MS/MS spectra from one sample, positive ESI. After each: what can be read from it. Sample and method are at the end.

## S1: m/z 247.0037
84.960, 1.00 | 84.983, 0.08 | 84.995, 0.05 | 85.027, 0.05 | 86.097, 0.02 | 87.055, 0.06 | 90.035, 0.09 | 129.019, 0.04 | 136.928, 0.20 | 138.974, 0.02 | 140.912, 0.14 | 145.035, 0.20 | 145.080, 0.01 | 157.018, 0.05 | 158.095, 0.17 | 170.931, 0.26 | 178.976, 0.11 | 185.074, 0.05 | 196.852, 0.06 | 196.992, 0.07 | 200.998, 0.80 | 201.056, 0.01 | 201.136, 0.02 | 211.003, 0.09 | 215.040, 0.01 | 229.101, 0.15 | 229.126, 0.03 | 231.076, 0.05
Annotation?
Precursor loses CH2O2 to 200.998. Elutes at 551 s.

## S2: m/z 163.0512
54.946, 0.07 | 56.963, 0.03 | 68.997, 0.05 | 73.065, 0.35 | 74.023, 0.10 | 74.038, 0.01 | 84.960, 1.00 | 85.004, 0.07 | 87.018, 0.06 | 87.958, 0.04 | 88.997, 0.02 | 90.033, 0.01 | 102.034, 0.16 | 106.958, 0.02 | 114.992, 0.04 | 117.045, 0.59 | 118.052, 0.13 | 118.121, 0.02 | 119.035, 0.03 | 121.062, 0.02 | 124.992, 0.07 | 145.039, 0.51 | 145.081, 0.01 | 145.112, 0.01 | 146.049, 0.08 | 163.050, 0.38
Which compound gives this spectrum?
Likely formula C8H6N2O2 ([M+H]+, ion C8H7N2O2+). Elutes at 552 s.

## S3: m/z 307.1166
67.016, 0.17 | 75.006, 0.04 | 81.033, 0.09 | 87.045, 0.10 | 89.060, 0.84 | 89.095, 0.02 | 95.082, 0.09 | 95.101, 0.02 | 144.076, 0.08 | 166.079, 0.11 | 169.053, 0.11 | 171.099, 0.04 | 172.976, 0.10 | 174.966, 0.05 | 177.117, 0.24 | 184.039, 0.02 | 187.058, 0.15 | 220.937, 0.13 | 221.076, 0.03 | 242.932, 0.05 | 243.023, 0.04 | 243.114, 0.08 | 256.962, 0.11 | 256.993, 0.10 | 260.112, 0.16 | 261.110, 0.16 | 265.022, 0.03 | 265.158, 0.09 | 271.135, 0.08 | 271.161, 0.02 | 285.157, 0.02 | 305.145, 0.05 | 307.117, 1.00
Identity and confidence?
Best ion formula, uncertain: C14H20NaO6+. (p = 0.84). Elutes at 559 s.
Peaks:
- m/z 307.117 C14H20NaO6+ precursor
- m/z 261.110 C13H18NaO4+ (CH2O2 lost)
- m/z 187.058 C6H12NaO5+ (C8H8O lost)
- m/z 171.099 C7H16NaO3+ (C7H4O3 lost)
- m/z 89.060 C4H9O2+
- m/z 87.045 C4H7O2+
- m/z 81.033 C5H5O+
- m/z 67.016 C2H4NaO+

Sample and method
Organism: Mus musculus
MS platform: 6545 Q-TOF LC/MS
Material: bronchoalveolar lavage fluid
Extract: chloroform-methanol-water (1:3:1)
Treatment: sham (no EV treatment)
Health: ARDS model
Latitude and longitude as deposited: 40.00 N, 83.02 W
Title: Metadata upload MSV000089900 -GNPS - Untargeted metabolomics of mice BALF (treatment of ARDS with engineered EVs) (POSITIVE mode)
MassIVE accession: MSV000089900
